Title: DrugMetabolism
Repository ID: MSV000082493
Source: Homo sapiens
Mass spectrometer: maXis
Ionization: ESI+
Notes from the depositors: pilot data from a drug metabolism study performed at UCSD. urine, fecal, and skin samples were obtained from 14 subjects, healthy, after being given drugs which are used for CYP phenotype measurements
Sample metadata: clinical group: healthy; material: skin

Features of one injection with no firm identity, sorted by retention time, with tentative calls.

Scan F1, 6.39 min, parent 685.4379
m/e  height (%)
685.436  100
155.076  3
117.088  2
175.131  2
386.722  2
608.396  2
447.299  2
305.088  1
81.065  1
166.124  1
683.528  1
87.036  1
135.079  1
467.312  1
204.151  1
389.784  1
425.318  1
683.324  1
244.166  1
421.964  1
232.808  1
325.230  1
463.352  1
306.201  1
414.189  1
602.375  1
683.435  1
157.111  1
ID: The ion is C42H63NaO4P+. This ion alone may not settle the call.

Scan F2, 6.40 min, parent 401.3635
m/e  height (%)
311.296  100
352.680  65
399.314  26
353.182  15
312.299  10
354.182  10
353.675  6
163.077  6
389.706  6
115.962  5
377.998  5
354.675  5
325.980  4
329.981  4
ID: The ion is C24H49O4+. This scan alone may not settle the call.

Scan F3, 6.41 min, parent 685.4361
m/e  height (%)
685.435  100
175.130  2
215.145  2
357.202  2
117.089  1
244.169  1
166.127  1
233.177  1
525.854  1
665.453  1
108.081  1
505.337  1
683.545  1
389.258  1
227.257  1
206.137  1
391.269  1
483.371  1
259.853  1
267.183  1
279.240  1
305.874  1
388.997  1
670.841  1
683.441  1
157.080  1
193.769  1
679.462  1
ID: The ion is C42H63NaO4P+. This ion alone may not settle the call.

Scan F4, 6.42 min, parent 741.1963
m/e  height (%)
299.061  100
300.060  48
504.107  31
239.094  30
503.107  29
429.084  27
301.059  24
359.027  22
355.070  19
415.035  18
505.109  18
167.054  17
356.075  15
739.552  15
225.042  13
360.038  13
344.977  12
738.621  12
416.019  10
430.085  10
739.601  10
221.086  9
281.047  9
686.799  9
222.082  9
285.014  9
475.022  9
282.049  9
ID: Reads as siloxane background ion. This scan alone may not settle the call. (p = 0.93)

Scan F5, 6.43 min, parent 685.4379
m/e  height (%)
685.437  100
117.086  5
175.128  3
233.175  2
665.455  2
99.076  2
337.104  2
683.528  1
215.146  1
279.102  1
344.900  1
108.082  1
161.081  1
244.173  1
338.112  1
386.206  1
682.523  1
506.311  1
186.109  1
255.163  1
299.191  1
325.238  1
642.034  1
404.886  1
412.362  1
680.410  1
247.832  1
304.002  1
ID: The ion is C42H63NaO4P+. This ion alone may not settle the call.

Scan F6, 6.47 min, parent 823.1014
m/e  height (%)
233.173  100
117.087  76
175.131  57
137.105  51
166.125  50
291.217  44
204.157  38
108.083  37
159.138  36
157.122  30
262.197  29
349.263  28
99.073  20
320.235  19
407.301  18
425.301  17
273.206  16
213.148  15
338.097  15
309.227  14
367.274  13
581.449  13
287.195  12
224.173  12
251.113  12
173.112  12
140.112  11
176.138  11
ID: No confident formula. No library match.

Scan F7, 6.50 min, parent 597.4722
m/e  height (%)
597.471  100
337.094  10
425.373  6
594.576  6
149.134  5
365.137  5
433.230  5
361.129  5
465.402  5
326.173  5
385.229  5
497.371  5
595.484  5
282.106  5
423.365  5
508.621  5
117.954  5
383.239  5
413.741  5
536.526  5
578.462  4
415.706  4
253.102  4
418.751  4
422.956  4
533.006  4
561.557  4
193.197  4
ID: Tentative composition C35H65O7+.

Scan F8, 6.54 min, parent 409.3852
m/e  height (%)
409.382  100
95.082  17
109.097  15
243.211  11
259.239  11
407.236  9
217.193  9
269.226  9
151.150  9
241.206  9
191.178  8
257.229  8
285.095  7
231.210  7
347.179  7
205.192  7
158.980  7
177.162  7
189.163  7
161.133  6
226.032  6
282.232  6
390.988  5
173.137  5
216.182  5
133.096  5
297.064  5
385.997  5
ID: Tentative composition C30H49+. This scan alone may not settle the call.
